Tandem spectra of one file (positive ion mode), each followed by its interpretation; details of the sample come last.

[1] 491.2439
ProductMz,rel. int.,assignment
69.034,0.11,C4H5O+
91.055,0.13,C7H7+
105.070,0.13,C8H9+
107.086,0.09,C8H11+
131.086,0.09,C10H11+
145.101,0.15,C11H13+
171.045,0.19,C11H7O2+
201.055,0.31,C12H9O3+
203.070,0.15,C12H11O3+
265.159,0.11,C19H21O+
297.113,0.16,
323.129,0.16,C20H19O4+
473.235,0.14,
491.244,1.00,precursor
ID: Best ion formula, uncertain: C30H35O6+. Confidence 0.56. RT 8.9 min.

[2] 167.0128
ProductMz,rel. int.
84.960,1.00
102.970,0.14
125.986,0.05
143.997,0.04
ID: Reads as inorganic or metal-containing ion. Confidence 0.80. RT 3.1 min.

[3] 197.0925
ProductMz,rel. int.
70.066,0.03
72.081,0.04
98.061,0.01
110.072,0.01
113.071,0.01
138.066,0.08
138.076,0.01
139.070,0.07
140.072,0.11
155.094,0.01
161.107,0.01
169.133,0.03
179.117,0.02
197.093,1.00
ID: Fragments with one fitting formula: 138.066 C6H8N3O+, 113.071 C5H9N2O+, 98.061 C5H8NO+, 72.081 C4H10N+, 70.066 C4H8N+. Formula: undetermined. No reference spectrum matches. RT 3.0 min.

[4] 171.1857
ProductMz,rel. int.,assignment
72.081,0.07,C4H10N+
88.953,0.11,
100.112,1.00,C6H14N+
102.022,0.05,
112.006,0.09,
128.023,0.04,
128.143,0.04,C8H18N+
130.017,0.37,
137.028,0.05,
148.028,0.05,
171.186,0.09,precursor
ID: Best ion formula, uncertain: C10H23N2+. Confidence 0.75. RT 0.6 min.

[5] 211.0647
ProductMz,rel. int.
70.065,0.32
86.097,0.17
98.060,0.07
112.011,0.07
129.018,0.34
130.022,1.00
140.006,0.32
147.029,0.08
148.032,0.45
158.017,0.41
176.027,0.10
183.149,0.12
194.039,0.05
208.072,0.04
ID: Composition C6H12NO7+; not identified further. The selected precursor is its M+1 isotope peak. RT 0.9 min.

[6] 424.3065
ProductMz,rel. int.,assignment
335.237,0.14,C24H31O+
353.248,0.34,C24H33O2+
371.258,1.00,C24H35O3+
424.306,0.06,precursor
ID: Tentatively 3-Dehydrocholic acid, CC(CCC(=O)O)C1CCC2C3C(O)CC4CC(=O)CCC4(C)C3CC(O)C12C (C24H38O5, [M+NH4]+). Likely class: Steroids and steroid derivatives. Confidence 0.68. RT 9.3 min.
Possible structures for C24H38O5 [M+NH4]+ (probability): 3-Dehydrocholic acid, CC(CCC(=O)O)C1CCC2C3C(O)CC4CC(=O)CCC4(C)C3CC(O)C12C 0.68; not listed 0.32

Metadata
Source: Paenibacillus polymyxa
Mass spectrometer: Q Exactive
Preparation in this study: Cultures in spent coffee grounds extracted with methanol-water; reverse-phase C18 LC-MS/MS on a Q Exactive in positive ion mode.
Time: 8 days
Extract: methanol-water 1:1
Material: spent coffee grounds
Treatment: inoculated with Paenibacillus
Method: C18 positive mode Q Exactive
Dataset: Paenibacillus in spent coffee grounds
Accession: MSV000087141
